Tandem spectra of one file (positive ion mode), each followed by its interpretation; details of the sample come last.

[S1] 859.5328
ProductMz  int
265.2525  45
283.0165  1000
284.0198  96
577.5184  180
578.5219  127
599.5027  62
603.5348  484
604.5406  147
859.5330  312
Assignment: Tentative composition C43H81NaO13P+. (p = 0.54). Eluted at 7.9 min.

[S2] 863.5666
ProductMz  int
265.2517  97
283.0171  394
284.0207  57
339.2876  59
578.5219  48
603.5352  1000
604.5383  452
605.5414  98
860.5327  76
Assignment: Ion C45H84O13P+, likely [M+H]+ of C45H83O13P; structure open. Likely class: Glycerophospholipids. (p = 0.82). Eluted at 7.9 min.
Peaks:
  339.2876: C21H39O3+
  603.5352: C39H71O4+

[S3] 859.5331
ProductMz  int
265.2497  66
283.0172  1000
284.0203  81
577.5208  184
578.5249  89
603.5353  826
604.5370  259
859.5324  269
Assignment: Tentative composition C43H81NaO13P+. (p = 0.54). Eluted at 7.9 min.
Peaks:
  283.0172: C6H13NaO9P+
  577.5208: C37H69O4+
  603.5353: C39H71O4+
  859.5324: C43H81NaO13P+ precursor

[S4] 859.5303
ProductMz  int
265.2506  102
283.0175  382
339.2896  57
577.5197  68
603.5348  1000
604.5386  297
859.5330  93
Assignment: Tentative composition C43H81NaO13P+. (p = 0.54). Eluted at 8.5 min.
Peaks:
  283.0175: C6H13NaO9P+
  339.2896: C21H39O3+
  577.5197: C37H69O4+
  859.5330: C43H81NaO13P+ precursor

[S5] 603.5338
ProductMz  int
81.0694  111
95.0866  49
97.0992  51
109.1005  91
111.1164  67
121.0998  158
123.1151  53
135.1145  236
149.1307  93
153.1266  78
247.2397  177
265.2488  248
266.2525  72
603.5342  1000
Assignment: Fragments with one fitting formula: 111.1164 C8H15+, 109.1005 C8H13+, 81.0694 C6H9+. Eluted at 8.6 min.

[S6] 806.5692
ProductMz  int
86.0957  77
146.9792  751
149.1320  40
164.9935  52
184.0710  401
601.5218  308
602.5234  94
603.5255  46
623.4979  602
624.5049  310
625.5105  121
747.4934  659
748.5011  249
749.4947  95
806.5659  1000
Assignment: Tentative composition C44H82NNaO8P+. Likely class: Glycerophospholipids. (p = 0.74). Eluted at 9.5 min.
Peaks:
  86.0957: C5H12N+
  149.1320: C11H17+
  624.5049: C35H72NNaO4P+
  747.4934: C41H73NaO8P+ (C3H9N lost)
  748.5011: C41H74NaO8P+•
  749.4947: C40H73NNaO8P+•
  806.5659: C44H82NNaO8P+ precursor

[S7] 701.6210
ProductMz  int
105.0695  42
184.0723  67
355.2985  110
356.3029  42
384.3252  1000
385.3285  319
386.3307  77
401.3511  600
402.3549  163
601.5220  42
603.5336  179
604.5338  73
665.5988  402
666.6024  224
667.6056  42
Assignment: Tentative composition C44H81N2O4+. (p = 0.67). Eluted at 9.5 min.
Possible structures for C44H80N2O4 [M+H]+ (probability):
  CCCCCCC(O)CCCCCCCCCCC(=O)NCc1cccc(CNC(=O)CCCCCCCCCCC(O)CCCCCC)c1: 28%
  CCCCCCC(O)CCCCCCCCCCC(=O)NCc1ccc(CNC(=O)CCCCCCCCCCC(O)CCCCCC)cc1: 17%
  CCCCCCCC(O)CCCCCCCCCC(=O)NCc1cccc(CNC(=O)CCCCCCCCCC(O)CCCCCCC)c1: 3%
  something else: 52%
Peaks:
  105.0695: C8H9+
  355.2985: C25H39O+
  384.3252: C26H42NO+
  401.3511: C26H45N2O+
  603.5336: C39H71O4+ (C5H10N2 lost)
  665.5988: C44H77N2O2+ (2 H2O lost)
  666.6024: C44H78N2O2+•

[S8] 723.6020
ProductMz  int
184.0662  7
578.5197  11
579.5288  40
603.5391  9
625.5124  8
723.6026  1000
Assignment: Tentative composition C44H80N2NaO4+. Another ion of the same compound would help confirm this. (p = 0.70). Eluted at 9.5 min.
Peaks:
  579.5288: C35H72NaO4+
  603.5391: C36H72N2NaO3+
  625.5124: C39H70NaO4+ (C5H10N2 lost)
  723.6026: C44H80N2NaO4+ precursor

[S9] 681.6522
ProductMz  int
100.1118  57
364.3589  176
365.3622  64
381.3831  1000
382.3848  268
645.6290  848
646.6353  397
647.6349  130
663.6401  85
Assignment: [M+H]+ of C42H84N2O4; a weak lead is CCCCCCC(O)CCCCCCCCCCC(=O)NCCCCCCNC(=O)CCCCCCCCCCC(O)CCCCCC or something close to it. Likely class: Fatty Acyls. (p = 0.51). Eluted at 9.6 min.
Possible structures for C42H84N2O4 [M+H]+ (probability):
  CCCCCCC(O)CCCCCCCCCCC(=O)NCCCCCCNC(=O)CCCCCCCCCCC(O)CCCCCC: 51%
  CCCCCCCCC(O)CCCCCCCCC(=O)NCCCCCCNC(=O)CCCCCCCCC(O)CCCCCCCC: 4%
  something else: 45%
Peaks:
  100.1118: C6H14N+
  364.3589: C24H46NO+
  381.3831: C24H49N2O+
  645.6290: C42H81N2O2+ (2 H2O lost)
  663.6401: C42H83N2O3+ (H2O lost)

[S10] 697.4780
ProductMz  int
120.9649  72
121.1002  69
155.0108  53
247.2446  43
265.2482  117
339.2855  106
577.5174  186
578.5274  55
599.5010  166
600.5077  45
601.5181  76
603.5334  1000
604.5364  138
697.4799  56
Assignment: Tentative composition C37H71NaO8P+. Much of the strong signal is not assigned to this ion. Eluted at 9.9 min.

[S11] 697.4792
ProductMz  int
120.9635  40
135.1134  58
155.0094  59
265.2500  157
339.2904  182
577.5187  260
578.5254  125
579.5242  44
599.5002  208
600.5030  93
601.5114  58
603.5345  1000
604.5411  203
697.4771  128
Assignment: Tentative composition C37H71NaO8P+. Much of the strong signal is not assigned to this ion. Eluted at 10.3 min.

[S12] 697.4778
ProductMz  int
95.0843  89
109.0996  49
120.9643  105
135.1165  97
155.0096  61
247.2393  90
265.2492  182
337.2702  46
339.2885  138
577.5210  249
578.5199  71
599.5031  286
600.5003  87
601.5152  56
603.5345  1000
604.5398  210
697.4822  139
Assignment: Tentative composition C37H71NaO8P+. Much of the strong signal is not assigned to this ion. Eluted at 10.4 min.

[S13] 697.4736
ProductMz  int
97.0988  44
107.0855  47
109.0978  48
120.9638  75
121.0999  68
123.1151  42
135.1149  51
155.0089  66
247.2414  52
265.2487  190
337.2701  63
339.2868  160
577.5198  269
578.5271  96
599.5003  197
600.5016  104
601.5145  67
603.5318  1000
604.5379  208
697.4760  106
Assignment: Tentative composition C37H71NaO8P+. Much of the strong signal is not assigned to this ion. Eluted at 10.4 min.

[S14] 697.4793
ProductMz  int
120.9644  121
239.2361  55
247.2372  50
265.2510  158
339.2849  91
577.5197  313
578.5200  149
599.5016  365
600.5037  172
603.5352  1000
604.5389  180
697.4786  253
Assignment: Tentative composition C39H70O8P+. The call may need more than this one scan. Much of the strong signal is not assigned to this ion. Eluted at 10.9 min.

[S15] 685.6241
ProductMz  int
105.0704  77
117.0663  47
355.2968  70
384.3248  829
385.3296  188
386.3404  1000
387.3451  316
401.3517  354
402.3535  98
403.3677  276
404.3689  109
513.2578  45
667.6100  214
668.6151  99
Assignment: Tentative composition C44H81N2O3+. (p = 0.59). Eluted at 11.1 min.
Possible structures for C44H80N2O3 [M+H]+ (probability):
  CCCCCCCCCCCCCCCCCC(=O)NCc1cccc(CNC(=O)CCCCCCCCCCC(O)CCCCCC)c1: 26%
  something else: 74%
Peaks:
  105.0704: C8H9+
  117.0663: C4H9N2O2+
  384.3248: C26H42NO+
  386.3404: C26H44NO+
  401.3517: C26H45N2O+
  403.3677: C26H47N2O+
  667.6100: C44H79N2O2+ (H2O lost)

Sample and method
MS platform: maXis
Run type: blank
Method: C18 UHPLC, positive mode, maXis Impact
Dataset: GFOP - Food - plate25 complex mixed
Repository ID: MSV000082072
